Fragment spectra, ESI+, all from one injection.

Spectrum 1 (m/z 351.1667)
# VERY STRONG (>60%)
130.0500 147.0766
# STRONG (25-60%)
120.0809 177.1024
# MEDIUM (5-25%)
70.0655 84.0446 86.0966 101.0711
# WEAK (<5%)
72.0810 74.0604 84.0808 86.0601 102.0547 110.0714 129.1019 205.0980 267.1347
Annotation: Likely Gly-Phe-Gln, NCC(=O)NC(Cc1ccccc1)C(=O)NC(CCC(N)=O)C(=O)O or a close isomer (C16H22N4O5, [M+H]+). Class: Carboxylic acids and derivatives. Retention 1.8 min.
Peak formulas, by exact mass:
  205.0980: C11H13N2O2+
  177.1024: C10H13N2O+
  147.0766: C5H11N2O3+
  130.0500: C5H8NO3+
  120.0809: C8H10N+
  101.0711: C4H9N2O+
  86.0966: C5H12N+
  84.0446: C4H6NO+
  70.0655: C4H8N+
Chance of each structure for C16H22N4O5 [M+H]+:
  Gly-Phe-Gln, NCC(=O)NC(Cc1ccccc1)C(=O)NC(CCC(N)=O)C(=O)O 76%
  none of these 24%

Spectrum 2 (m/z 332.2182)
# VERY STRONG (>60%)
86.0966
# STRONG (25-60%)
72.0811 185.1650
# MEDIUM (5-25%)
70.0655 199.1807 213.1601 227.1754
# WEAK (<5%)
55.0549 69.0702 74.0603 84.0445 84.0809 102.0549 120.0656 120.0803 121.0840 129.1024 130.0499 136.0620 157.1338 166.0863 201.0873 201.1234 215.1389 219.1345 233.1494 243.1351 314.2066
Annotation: C15H30N3O5+; most likely C15H29N3O5 as [M+H]+. No structure assigned. Class: Polypeptides. Retention 1.8 min.
Peak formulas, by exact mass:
  227.1754: C12H23N2O2+
  219.1345: C9H19N2O4+
  213.1601: C11H21N2O2+
  199.1807: C11H23N2O+
  185.1650: C10H21N2O+
  86.0966: C5H12N+
  72.0811: C4H10N+
  70.0655: C4H8N+
Chance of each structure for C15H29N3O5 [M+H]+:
  Ile-Ile-Ser, CCC(C)C(N)C(=O)NC(C(=O)NC(CO)C(=O)O)C(C)CC 9%
  Ile-Leu-Ser, CCC(C)C(N)C(=O)NC(CC(C)C)C(=O)NC(CO)C(=O)O 8%
  Leu-Ile-Ser, CCC(C)C(NC(=O)C(N)CC(C)C)C(=O)NC(CO)C(=O)O 7%
  Leu-Leu-Ser, CC(C)CC(N)C(=O)NC(CC(C)C)C(=O)NC(CO)C(=O)O 5%
  none of these 71%

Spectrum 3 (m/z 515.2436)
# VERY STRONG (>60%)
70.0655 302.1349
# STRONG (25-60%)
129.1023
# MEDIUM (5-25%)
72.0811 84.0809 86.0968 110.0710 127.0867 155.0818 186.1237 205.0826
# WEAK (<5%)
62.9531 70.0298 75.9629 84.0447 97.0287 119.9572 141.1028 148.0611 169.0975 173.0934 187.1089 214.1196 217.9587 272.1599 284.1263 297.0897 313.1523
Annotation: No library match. No formula scored well. Low-mass fragments fit 155.0818 C7H11N2O2+, 129.1023 C6H13N2O+, 127.0867 C6H11N2O+, 110.0710 C5H8N3+, 86.0968 C5H12N+, 84.0809 C5H10N+, 72.0811 C4H10N+, 70.0655 C4H8N+. Commonly read as 70.0655 (proline immonium), though other structures fit. Retention 1.8 min.

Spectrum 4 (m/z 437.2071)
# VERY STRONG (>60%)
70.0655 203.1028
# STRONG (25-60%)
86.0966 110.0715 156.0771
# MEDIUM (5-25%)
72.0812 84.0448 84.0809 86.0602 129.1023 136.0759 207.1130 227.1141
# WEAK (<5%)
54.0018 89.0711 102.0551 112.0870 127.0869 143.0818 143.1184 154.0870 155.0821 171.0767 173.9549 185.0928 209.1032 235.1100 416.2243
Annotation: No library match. Formula candidates: C17H33N4O7S+ (100% of fragment height). Low-mass fragments fit 156.0771 C6H10N3O2+, 136.0759 C8H10NO+, 129.1023 C6H13N2O+, 110.0715 C5H8N3+, 86.0966 C5H12N+, 86.0602 C4H8NO+, 84.0809 C5H10N+, 84.0448 C4H6NO+, 72.0812 C4H10N+, 70.0655 C4H8N+. Commonly read as 136.0759 (tyrosine immonium), 110.0715 (histidine immonium), 86.0966 (leucine or isoleucine immonium), though other structures fit. Retention 1.8 min.

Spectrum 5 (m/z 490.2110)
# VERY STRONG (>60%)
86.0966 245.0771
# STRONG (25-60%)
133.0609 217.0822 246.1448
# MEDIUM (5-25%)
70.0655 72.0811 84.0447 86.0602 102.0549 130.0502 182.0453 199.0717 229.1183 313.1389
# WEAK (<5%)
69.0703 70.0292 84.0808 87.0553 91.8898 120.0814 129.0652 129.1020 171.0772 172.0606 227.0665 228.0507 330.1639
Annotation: Reads as magnesium adduct ion (MgC18H34N4O10+). Retention 1.8 min.

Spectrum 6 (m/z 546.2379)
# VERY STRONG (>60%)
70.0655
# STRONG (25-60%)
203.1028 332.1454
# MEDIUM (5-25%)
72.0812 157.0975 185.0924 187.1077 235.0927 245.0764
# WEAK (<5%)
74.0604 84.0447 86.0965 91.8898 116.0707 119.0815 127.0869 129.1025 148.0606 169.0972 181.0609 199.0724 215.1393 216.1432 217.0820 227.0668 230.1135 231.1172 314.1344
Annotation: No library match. No formula scored well. Low-mass fragments fit 157.0975 C7H13N2O2+, 72.0812 C4H10N+, 70.0655 C4H8N+. Commonly read as 70.0655 (proline immonium), though other structures fit. Retention 1.8 min.

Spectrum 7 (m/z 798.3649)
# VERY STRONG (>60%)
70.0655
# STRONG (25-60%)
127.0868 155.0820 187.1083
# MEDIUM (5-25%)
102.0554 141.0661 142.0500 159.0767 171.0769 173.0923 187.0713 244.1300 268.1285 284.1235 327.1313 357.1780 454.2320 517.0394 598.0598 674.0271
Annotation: Tentative composition C33H52N9O14+. Retention 1.9 min.
Peak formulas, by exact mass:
  454.2320: C21H28N9O3+
  268.1285: C10H16N6O3+•
  187.1083: C8H15N2O3+
  187.0713: C7H11N2O4+
  173.0923: C7H13N2O3+
  171.0769: C7H11N2O3+
  159.0767: C6H11N2O3+
  155.0820: C7H11N2O2+
  142.0500: C6H8NO3+
  141.0661: C6H9N2O2+
  127.0868: C6H11N2O+
  102.0554: C4H8NO2+
  70.0655: C4H8N+

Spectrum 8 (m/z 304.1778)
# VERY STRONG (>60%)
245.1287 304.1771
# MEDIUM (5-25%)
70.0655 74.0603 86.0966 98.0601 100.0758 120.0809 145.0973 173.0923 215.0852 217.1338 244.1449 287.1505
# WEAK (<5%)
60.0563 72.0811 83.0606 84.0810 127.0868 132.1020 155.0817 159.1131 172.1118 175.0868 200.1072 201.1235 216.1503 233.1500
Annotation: Tentative composition C15H22N5O2+. Retention 1.9 min.
Peak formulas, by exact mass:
  304.1771: precursor
  287.1505: C15H19N4O2+ loss of NH3
  245.1287: C14H17N2O2+ loss of CH5N3
  244.1449: C14H18N3O+ loss of CH4N2O
  217.1338: C13H17N2O+ loss of C2H5N3O
  200.1072: C13H14NO+
  145.0973: C6H13N2O2+
  132.1020: C6H14NO2+
  127.0868: C6H11N2O+
  120.0809: C8H10N+
  100.0758: C5H10NO+
  98.0601: C5H8NO+
  86.0966: C5H12N+
  74.0603: C3H8NO+
  72.0811: C4H10N+
  70.0655: C4H8N+
Chance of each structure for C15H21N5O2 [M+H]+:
  N=C(N)NCCCC1NC(=O)C(Cc2ccccc2)NC1=O 18%
  none of these 82%

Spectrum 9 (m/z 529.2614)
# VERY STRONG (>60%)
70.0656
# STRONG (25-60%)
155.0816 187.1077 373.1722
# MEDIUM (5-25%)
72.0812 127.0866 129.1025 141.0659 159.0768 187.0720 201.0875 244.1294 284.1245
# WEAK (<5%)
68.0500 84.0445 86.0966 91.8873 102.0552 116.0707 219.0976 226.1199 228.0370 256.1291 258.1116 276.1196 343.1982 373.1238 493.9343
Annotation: C22H37N6O9+; most likely C22H36N6O9 as [M+H]+. No structure assigned. Retention 1.9 min.
Peak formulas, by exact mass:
  373.1722: C15H25N4O7+
  284.1245: C12H18N3O5+
  256.1291: C11H18N3O4+
  244.1294: C10H18N3O4+
  201.0875: C8H13N2O4+
  187.1077: C8H15N2O3+
  159.0768: C6H11N2O3+
  155.0816: C7H11N2O2+
  141.0659: C6H9N2O2+
  129.1025: C6H13N2O+
  127.0866: C6H11N2O+
  86.0966: C5H12N+
  72.0812: C4H10N+
  70.0656: C4H8N+

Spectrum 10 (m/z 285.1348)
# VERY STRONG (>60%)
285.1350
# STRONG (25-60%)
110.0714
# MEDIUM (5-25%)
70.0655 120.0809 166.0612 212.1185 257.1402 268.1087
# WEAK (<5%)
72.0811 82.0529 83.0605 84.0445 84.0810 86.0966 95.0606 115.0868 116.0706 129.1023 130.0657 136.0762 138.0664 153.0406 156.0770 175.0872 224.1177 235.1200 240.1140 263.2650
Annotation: [M+H]+ of C15H16N4O2; a weak lead is CYCLO(-HIS-PHE), O=C1NC(Cc2cnc[nH]2)C(=O)NC1Cc1ccccc1 or something close to it. Class: Carboxylic acids and derivatives. Retention 1.9 min.
Peak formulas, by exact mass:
  285.1350: precursor
  268.1087: C15H14N3O2+ loss of NH3
  257.1402: C14H17N4O+ loss of CO
  212.1185: C13H14N3+ loss of C2H3NO2
  166.0612: C7H8N3O2+
  138.0664: C6H8N3O+
  120.0809: C8H10N+
  110.0714: C5H8N3+
  86.0966: C5H12N+
  84.0810: C5H10N+
  72.0811: C4H10N+
  70.0655: C4H8N+
Chance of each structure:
  CYCLO(-HIS-PHE), O=C1NC(Cc2cnc[nH]2)C(=O)NC1Cc1ccccc1 as [M+H]+ 70%
  Phe-his, NC(Cc1ccccc1)C(=O)NC(Cc1cnc[nH]1)C(=O)O as [M+H-H2O]+ 9%
  none of these 21%

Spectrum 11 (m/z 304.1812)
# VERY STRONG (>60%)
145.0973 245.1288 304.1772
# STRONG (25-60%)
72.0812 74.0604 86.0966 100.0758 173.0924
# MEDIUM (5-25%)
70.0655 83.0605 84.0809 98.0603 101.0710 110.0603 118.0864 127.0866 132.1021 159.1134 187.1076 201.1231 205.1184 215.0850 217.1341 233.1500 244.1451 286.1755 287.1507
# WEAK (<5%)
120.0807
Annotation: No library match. No formula scored well. Low-mass fragments fit 159.1134 C7H15N2O2+, 145.0973 C6H13N2O2+, 127.0866 C6H11N2O+, 120.0807 C8H10N+, 101.0710 C4H9N2O+, 100.0758 C5H10NO+, 98.0603 C5H8NO+, 86.0966 C5H12N+, 84.0809 C5H10N+, 83.0605 C4H7N2+, 74.0604 C3H8NO+, 72.0812 C4H10N+, 70.0655 C4H8N+. Commonly read as 86.0966 (leucine or isoleucine immonium), 70.0655 (proline immonium), though other structures fit. Retention 2.0 min.

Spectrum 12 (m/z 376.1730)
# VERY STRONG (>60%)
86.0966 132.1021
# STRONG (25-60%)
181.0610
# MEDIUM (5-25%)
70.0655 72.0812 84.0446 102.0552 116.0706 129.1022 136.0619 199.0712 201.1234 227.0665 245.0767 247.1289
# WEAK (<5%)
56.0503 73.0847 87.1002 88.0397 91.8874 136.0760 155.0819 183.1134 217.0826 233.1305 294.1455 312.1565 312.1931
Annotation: C15H26N3O8+; most likely C15H25N3O8 as [M+H]+. No structure assigned. This scan alone may not settle the call. Retention 2.0 min.
Peak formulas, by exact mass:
  312.1565: C14H22N3O5+ loss of CH2O2 + H2O
  247.1289: C10H19N2O5+
  245.0767: C9H13N2O6+
  227.0665: C9H11N2O5+
  217.0826: C8H13N2O5+
  201.1234: C9H17N2O3+
  199.0712: C8H11N2O4+
  181.0610: C8H9N2O3+
  155.0819: C7H11N2O2+
  132.1021: C6H14NO2+
  129.1022: C6H13N2O+
  116.0706: C5H10NO2+
  102.0552: C4H8NO2+
  88.0397: C3H6NO2+
  86.0966: C5H12N+
  84.0446: C4H6NO+
  72.0812: C4H10N+
  70.0655: C4H8N+
Chance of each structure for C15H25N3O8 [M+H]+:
  Glu-Asp-Ile, CCC(C)C(NC(=O)C(CC(=O)O)NC(=O)C(N)CCC(=O)O)C(=O)O 20%
  Glu-Asp-Leu, CC(C)CC(NC(=O)C(CC(=O)O)NC(=O)C(N)CCC(=O)O)C(=O)O 6%
  none of these 74%

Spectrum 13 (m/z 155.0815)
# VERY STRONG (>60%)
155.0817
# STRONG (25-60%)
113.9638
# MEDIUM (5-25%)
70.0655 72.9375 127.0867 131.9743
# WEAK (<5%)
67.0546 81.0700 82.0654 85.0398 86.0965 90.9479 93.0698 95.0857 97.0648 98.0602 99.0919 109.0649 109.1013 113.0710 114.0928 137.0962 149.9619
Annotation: Ion formula C7H11N2O2+; adduct and structure open. Retention 2.2 min.

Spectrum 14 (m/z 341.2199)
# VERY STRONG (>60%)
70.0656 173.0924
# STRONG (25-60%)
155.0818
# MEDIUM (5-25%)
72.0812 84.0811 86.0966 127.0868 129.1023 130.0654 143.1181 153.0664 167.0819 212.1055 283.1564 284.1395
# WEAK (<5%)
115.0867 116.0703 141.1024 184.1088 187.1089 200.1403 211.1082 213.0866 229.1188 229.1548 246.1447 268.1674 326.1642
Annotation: [M+H]+ of C16H28N4O4; a weak lead is prolylprolyllysine, NCCCCC(NC(=O)C1CCCN1C(=O)C1CCCN1)C(=O)O or something close to it. This scan alone may not settle the call. Retention 2.2 min.
Peak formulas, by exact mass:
  246.1447: C10H20N3O4+ loss of C6H9N
  229.1548: C11H21N2O3+
  229.1188: C10H17N2O4+
  212.1055: C11H16O4+•
  184.1088: C8H14N3O2+
  173.0924: C7H13N2O3+
  167.0819: C8H11N2O2+
  155.0818: C7H11N2O2+
  153.0664: C7H9N2O2+
  143.1181: C7H15N2O+
  130.0654: C9H8N+
  129.1023: C6H13N2O+
  127.0868: C6H11N2O+
  86.0966: C5H12N+
  84.0811: C5H10N+
  72.0812: C4H10N+
  70.0656: C4H8N+
Chance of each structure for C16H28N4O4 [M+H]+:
  prolylprolyllysine, NCCCCC(NC(=O)C1CCCN1C(=O)C1CCCN1)C(=O)O 34%
  none of these 66%

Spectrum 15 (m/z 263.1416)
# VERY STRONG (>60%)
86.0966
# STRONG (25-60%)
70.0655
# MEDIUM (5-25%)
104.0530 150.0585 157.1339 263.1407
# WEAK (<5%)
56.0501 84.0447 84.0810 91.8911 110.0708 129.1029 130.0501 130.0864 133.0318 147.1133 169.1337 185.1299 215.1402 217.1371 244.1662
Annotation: C11H23N2O3S+; most likely C11H22N2O3S as [M+H]+. No structure assigned. Class: Carboxylic acids and derivatives. Retention 2.2 min.
Peak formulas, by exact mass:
  263.1407: precursor
  157.1339: C8H17N2O+
  150.0585: C5H12NO2S+
  129.1029: C6H13N2O+
  104.0530: C4H10NS+
  86.0966: C5H12N+
  70.0655: C4H8N+
Chance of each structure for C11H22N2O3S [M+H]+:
  Leu-met, CSCCC(NC(=O)C(N)CC(C)C)C(=O)O 17%
  H-Ile-Met-OH, CCC(C)C(N)C(=O)NC(CCSC)C(=O)O 7%
  none of these 76%

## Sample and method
Source given for the study: 818|Bacteroides thetaiotaomicron
MS platform: Q Exactive
Extract: C18 SPE, methanol-water (1:1)
Time: 72 h
Medium: PSB
Method: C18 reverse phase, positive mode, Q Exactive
Treatment: Ketchup extract
Data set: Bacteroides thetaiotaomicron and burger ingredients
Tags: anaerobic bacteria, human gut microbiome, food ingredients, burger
